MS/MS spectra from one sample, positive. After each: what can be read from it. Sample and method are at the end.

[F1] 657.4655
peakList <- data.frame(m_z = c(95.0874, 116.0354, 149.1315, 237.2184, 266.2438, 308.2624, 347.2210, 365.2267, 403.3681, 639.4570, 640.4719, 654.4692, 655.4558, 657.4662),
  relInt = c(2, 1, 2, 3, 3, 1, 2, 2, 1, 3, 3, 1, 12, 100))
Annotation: Neutral losses: H2O to 639.4570. Eluted at 9.2 min.

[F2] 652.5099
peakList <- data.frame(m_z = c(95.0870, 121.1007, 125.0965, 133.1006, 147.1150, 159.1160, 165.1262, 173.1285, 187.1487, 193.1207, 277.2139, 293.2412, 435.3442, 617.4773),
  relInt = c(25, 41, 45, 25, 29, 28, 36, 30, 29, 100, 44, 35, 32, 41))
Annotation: Neutral losses: H2O + NH3 to 617.4773. Small ions: 95.0870 C7H11+. Eluted at 9.3 min.

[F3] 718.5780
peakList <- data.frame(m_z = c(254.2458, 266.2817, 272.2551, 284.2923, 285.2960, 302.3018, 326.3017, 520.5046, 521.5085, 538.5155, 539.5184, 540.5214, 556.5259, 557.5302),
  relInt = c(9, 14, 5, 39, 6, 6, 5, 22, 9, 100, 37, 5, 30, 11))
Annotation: Assigned ions: 556.5259 C34H70NO4+, 538.5155 C34H68NO3+, 520.5046 C34H66NO2+, 284.2923 C18H38NO+, 266.2817 C18H36N+, 254.2458 C16H32NO+. Probably HexCer 34:0;O3, C40H79NO9, as [M+H]+. Eluted at 9.4 min.

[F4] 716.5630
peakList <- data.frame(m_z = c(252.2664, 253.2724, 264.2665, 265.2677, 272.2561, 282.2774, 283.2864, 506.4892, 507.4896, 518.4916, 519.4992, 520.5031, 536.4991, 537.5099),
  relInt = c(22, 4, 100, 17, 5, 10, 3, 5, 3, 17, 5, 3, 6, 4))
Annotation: Fragment formulas: 518.4916 C34H64NO2+, 282.2774 C18H36NO+, 264.2665 C18H34N+, 252.2664 C17H34N+. Probably HexCer 34:1;O3, C40H77NO9, as [M+H]+. Eluted at 9.5 min.

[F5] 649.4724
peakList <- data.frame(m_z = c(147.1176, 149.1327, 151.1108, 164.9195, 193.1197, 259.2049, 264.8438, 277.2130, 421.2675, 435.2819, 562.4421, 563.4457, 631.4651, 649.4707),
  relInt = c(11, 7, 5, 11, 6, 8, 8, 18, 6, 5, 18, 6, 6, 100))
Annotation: C35H66N2NaO7+; most likely C35H66N2O7 as [M+Na]+. No structure assigned. Likely class: Carboxylic acids and derivatives. A better scan would help confirm this. Eluted at 9.6 min.
Chance of each structure for C35H66N2O7 [M+Na]+: CCCCCCCCCCCCCCC(=O)OC(CCCCCCC)CCCCCCC(=O)NCC(=O)NC(CO)C(=O)O: 8% | CC(C)CCCCCCCCCCCC(=O)OC(CCCCCCCCCC(C)C)CC(=O)NCC(=O)NC(CO)C(=O)O (in silico): 6% | NAGlySer 14:0/16:0, CCCCCCCCCCCCCC(=O)OC(CCCCCCCC)CCCCCCC(=O)NCC(=O)NC(CO)C(=O)O: 6% | CC(C)CCCCCCCCCCC(=O)OC(CCCCCCCCCCC(C)C)CC(=O)NCC(=O)NC(CO)C(=O)O (in silico): 4% | none of these: 76%

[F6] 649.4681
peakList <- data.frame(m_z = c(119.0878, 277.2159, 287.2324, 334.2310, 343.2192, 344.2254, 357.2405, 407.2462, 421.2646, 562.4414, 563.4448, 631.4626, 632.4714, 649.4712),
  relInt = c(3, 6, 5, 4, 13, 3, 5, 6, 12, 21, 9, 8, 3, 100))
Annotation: C35H66N2NaO7+; most likely C35H66N2O7 as [M+Na]+. No structure assigned. Likely class: Carboxylic acids and derivatives. A better scan would help confirm this. Eluted at 9.6 min.
Chance of each structure for C35H66N2O7 [M+Na]+: CCCCCCCCCCCCCCC(=O)OC(CCCCCCC)CCCCCCC(=O)NCC(=O)NC(CO)C(=O)O: 7% | CC(C)CCCCCCCCCCCC(=O)OC(CCCCCCCCCC(C)C)CC(=O)NCC(=O)NC(CO)C(=O)O (in silico): 6% | NAGlySer 14:0/16:0, CCCCCCCCCCCCCC(=O)OC(CCCCCCCC)CCCCCCC(=O)NCC(=O)NC(CO)C(=O)O: 5% | CC(C)CCCCCCCCCCC(=O)OC(CCCCCCCCCCC(C)C)CC(=O)NCC(=O)NC(CO)C(=O)O (in silico): 4% | none of these: 78%

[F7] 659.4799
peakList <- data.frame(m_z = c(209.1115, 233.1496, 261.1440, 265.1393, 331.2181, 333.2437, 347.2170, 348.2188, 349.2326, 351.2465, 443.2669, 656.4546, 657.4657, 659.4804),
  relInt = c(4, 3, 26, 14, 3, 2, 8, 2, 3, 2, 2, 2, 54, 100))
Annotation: Candidate ion formulas, none certain: C35H67N2O9+ (score 0.16, explains 95%). Eluted at 9.6 min.

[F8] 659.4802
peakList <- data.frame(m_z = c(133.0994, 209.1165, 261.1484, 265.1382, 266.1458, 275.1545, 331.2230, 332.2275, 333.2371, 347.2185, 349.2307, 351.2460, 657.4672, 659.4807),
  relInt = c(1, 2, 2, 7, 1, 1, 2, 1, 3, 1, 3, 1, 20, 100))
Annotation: Candidate ion formulas, none certain: C35H67N2O9+ (score 0.31, explains 93%). Eluted at 9.7 min.

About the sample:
Organism or sample type: Mus musculus
MS platform: impact
Study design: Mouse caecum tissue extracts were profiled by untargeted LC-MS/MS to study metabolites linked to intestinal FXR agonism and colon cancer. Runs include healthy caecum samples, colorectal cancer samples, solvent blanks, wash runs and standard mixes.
Sample metadata: extract: methanol-water (1:1); method: C18 RP-UHPLC, Bruker Maxis Impact, positive ESI; material: caecum tissue; health: healthy
Data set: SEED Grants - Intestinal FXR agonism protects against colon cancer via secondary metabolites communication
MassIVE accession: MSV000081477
